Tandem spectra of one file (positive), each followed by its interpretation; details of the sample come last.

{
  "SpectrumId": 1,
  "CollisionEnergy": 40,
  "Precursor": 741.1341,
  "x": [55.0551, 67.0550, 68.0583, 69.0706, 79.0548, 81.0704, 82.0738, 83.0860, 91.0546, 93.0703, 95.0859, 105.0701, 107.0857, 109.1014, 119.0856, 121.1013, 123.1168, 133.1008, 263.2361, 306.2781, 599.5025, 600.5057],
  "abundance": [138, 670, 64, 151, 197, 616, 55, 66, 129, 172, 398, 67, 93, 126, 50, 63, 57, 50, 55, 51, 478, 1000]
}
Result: Small ions: 123.1168 C9H15+, 121.1013 C9H13+, 119.0856 C9H11+, 109.1014 C8H13+, 107.0857 C8H11+, 105.0701 C8H9+, 95.0859 C7H11+, 93.0703 C7H9+, 91.0546 C7H7+, 83.0860 C6H11+, 81.0704 C6H9+, 79.0548 C6H7+, 69.0706 C5H9+, 67.0550 C5H7+, 55.0551 C4H7+. The spectrum may be mixed. tR 382 s.

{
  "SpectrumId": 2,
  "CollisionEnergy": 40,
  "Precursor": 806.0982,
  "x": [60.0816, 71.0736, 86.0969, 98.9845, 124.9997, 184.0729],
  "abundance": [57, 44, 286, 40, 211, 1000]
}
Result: Small ions: 86.0969 C5H12N+, 60.0816 C3H10N+. The spectrum may be mixed. tR 380 s.

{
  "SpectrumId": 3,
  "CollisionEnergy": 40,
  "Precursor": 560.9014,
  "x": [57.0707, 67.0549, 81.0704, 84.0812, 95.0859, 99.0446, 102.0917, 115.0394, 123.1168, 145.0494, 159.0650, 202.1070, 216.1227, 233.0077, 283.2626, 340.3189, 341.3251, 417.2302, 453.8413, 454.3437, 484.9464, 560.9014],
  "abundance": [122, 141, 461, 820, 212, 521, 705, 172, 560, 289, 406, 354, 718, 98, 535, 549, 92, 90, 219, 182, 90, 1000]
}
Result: Small ions: 123.1168 C9H15+, 115.0394 C5H7O3+, 99.0446 C5H7O2+, 95.0859 C7H11+, 84.0812 C5H10N+, 81.0704 C6H9+, 67.0549 C5H7+, 57.0707 C4H9+. tR 380 s.

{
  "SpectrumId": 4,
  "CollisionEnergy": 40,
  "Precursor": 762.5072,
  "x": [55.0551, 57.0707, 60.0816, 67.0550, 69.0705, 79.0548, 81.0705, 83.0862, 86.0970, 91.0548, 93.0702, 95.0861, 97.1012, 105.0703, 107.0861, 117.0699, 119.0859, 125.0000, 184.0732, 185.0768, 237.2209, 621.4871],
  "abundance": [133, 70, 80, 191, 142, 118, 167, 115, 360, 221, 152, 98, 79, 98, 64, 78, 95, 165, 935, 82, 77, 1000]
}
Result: Best ion formula, uncertain: C41H74NNaO8P+. Likely class: Glycerophospholipids. This ion alone may not settle the call. Confidence 0.88. tR 374 s.
Peak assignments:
- 55.0551 = C4H7+
- 57.0707 = C4H9+
- 60.0816 = C3H10N+
- 67.0550 = C5H7+
- 69.0705 = C5H9+
- 79.0548 = C6H7+
- 81.0705 = C6H9+
- 83.0862 = C6H11+
- 86.0970 = C5H12N+
- 91.0548 = C7H7+
- 93.0702 = C7H9+
- 95.0861 = C7H11+
- 97.1012 = C7H13+
- 105.0703 = C8H9+
- 107.0861 = C8H11+
- 117.0699 = C9H9+
- 119.0859 = C9H11+
- 621.4871 = C39H66NaO4+ (loss of C2H8NO4P)

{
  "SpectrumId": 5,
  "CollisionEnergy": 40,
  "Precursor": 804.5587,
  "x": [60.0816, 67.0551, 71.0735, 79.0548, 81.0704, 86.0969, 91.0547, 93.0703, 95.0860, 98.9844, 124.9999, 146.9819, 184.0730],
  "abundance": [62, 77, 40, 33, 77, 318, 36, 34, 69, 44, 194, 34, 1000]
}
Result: Likely formula C46H78NO8P ([M+H]+, ion C46H79NO8P+). This scan alone may not settle the call. Confidence 0.86. tR 376 s.
Peak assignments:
- 60.0816 = C3H10N+
- 67.0551 = C5H7+
- 81.0704 = C6H9+
- 86.0969 = C5H12N+
- 95.0860 = C7H11+
- 98.9844 = H4O4P+
- 124.9999 = C2H6O4P+
- 184.0730 = C5H15NO4P+

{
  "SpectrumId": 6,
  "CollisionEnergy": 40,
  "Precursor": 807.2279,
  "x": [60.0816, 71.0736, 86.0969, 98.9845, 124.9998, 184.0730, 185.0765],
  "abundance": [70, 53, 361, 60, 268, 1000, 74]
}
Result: Small ions: 86.0969 C5H12N+, 60.0816 C3H10N+. The spectrum may be mixed. tR 383 s.

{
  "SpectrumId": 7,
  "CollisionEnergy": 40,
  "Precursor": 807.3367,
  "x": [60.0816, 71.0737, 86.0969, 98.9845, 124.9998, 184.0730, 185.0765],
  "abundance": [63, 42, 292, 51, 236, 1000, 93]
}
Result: Small ions: 86.0969 C5H12N+, 60.0816 C3H10N+. The spectrum may be mixed. tR 379 s.

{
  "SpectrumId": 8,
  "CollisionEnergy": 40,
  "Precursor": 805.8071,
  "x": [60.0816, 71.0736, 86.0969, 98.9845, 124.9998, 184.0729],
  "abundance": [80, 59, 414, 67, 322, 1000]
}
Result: Small ions: 86.0969 C5H12N+, 60.0816 C3H10N+. The spectrum may be mixed. tR 377 s.

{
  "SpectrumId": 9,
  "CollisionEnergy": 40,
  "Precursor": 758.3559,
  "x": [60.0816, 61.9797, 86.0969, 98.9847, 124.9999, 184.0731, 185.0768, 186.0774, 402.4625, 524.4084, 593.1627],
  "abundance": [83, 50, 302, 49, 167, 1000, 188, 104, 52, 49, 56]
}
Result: Small ions: 86.0969 C5H12N+, 60.0816 C3H10N+. tR 381 s.

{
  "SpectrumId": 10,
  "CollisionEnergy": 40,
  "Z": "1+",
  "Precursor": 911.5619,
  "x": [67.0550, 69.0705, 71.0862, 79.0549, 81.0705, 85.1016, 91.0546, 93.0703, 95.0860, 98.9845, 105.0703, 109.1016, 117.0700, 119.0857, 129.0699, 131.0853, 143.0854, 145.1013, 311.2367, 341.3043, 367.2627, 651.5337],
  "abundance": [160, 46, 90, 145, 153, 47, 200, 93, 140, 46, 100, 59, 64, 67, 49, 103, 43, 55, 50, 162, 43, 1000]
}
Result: Likely the lipid PI 40:6 (C49H83O13P, [M+H]+). Confidence 0.89. tR 376 s.
Peak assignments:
- 67.0550 = C5H7+
- 69.0705 = C5H9+
- 71.0862 = C5H11+
- 79.0549 = C6H7+
- 81.0705 = C6H9+
- 85.1016 = C6H13+
- 91.0546 = C7H7+
- 93.0703 = C7H9+
- 95.0860 = C7H11+
- 98.9845 = H4O4P+
- 105.0703 = C8H9+
- 109.1016 = C8H13+
- 117.0700 = C9H9+
- 119.0857 = C9H11+
- 129.0699 = C10H9+
- 131.0853 = C10H11+
- 143.0854 = C11H11+
- 145.1013 = C11H13+
- 341.3043 = C21H41O3+

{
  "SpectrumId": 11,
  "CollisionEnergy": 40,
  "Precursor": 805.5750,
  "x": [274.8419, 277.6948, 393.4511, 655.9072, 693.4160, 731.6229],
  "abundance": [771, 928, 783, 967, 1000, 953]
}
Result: Best ion formula, uncertain: C42H82N2O10P+. This scan alone may not settle the call. Some main peaks are unassigned, so the spectrum may be mixed. The spectrum may be mixed. tR 379 s.

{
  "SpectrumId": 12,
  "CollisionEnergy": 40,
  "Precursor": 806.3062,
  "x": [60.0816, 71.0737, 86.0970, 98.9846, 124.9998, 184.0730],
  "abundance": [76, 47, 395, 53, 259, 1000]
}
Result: Small ions: 86.0970 C5H12N+, 60.0816 C3H10N+. The spectrum may be mixed. tR 380 s.

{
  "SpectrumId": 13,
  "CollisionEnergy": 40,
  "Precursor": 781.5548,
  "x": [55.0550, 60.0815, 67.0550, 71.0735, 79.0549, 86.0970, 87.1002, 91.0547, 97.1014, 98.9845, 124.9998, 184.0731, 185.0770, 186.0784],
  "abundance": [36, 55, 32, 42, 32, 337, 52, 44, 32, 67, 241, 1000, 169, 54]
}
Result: Ion formula C42H80NNaO8P+; adduct and structure open. Likely class: Glycerophospholipids. What was isolated is the M+1 isotope of that ion. Confidence 0.92. tR 389 s.

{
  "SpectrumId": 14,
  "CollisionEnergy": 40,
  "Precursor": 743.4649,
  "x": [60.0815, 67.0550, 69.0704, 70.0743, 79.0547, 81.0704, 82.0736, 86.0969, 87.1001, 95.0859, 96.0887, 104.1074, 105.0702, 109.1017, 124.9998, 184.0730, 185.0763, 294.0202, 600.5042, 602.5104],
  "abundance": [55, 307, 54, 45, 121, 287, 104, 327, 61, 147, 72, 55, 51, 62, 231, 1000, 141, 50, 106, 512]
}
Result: Small ions: 109.1017 C8H13+, 105.0702 C8H9+, 104.1074 C5H14NO+, 95.0859 C7H11+, 86.0969 C5H12N+, 81.0704 C6H9+, 79.0547 C6H7+, 69.0704 C5H9+, 67.0550 C5H7+, 60.0815 C3H10N+. The spectrum may be mixed. tR 384 s.

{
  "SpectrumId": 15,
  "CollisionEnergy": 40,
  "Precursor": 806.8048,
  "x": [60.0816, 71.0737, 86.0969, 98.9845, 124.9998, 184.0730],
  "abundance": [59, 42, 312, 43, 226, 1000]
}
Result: Small ions: 86.0969 C5H12N+, 60.0816 C3H10N+. The spectrum may be mixed. tR 381 s.

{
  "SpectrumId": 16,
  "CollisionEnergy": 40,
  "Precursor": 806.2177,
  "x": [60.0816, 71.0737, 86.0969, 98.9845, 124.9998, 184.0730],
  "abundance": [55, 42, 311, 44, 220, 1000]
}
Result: Small ions: 86.0969 C5H12N+, 60.0816 C3H10N+. The spectrum may be mixed. tR 382 s.

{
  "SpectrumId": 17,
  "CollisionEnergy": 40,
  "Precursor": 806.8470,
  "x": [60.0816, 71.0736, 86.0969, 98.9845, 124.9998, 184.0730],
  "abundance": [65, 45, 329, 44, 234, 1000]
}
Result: Small ions: 86.0969 C5H12N+, 60.0816 C3H10N+. The spectrum may be mixed. tR 385 s.

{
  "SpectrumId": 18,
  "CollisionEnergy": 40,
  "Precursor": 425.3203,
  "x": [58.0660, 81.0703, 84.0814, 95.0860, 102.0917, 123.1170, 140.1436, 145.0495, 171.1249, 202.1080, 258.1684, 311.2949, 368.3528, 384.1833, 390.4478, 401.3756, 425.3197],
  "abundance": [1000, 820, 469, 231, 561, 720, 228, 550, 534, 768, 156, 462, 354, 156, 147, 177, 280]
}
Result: Small ions: 140.1436 C9H18N+, 123.1170 C9H15+, 95.0860 C7H11+, 84.0814 C5H10N+, 81.0703 C6H9+, 58.0660 C3H8N+. tR 385 s.

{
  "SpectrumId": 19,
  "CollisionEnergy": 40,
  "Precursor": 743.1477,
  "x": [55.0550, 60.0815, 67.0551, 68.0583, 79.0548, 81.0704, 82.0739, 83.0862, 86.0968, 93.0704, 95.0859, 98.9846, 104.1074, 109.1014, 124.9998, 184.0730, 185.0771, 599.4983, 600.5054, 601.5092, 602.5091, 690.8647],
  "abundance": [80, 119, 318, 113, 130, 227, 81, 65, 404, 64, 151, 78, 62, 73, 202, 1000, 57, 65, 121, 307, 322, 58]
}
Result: Small ions: 109.1014 C8H13+, 104.1074 C5H14NO+, 95.0859 C7H11+, 93.0704 C7H9+, 86.0968 C5H12N+, 83.0862 C6H11+, 81.0704 C6H9+, 79.0548 C6H7+, 67.0551 C5H7+, 60.0815 C3H10N+, 55.0550 C4H7+. The spectrum may be mixed. tR 384 s.

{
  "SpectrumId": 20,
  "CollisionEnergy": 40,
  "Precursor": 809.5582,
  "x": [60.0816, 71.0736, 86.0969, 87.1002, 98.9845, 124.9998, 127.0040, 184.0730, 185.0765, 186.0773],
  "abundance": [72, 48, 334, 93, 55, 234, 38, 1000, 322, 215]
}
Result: Small ions: 86.0969 C5H12N+, 60.0816 C3H10N+. The spectrum may be mixed. tR 377 s.

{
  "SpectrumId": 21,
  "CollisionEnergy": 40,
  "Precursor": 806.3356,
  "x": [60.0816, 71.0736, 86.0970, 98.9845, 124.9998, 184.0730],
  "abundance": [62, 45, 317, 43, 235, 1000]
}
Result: Small ions: 86.0970 C5H12N+, 60.0816 C3H10N+. The spectrum may be mixed. tR 379 s.

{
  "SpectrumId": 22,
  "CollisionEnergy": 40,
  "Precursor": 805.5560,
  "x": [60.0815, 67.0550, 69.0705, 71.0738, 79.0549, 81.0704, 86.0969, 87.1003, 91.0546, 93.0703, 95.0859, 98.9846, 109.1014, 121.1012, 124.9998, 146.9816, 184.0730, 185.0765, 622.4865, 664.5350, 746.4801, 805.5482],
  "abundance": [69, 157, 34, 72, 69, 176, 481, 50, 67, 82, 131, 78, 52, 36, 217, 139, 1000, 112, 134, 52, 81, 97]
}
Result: Ion formula C46H79NO8P+; adduct and structure open. What was isolated is the M+1 isotope of that ion. Confidence 0.98. tR 373 s.

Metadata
Organism: Mus musculus
Mass spectrometer: Thermo Q Exactive Plus Orbitrap
Sample metadata: method: positive ion mode, reversed phase C18; treatment: sham surgery (control); genotype: Fgf21 floxed control (wild type); time: 3 days post-surgery; material: heart; timepoint: 3 Days
Title: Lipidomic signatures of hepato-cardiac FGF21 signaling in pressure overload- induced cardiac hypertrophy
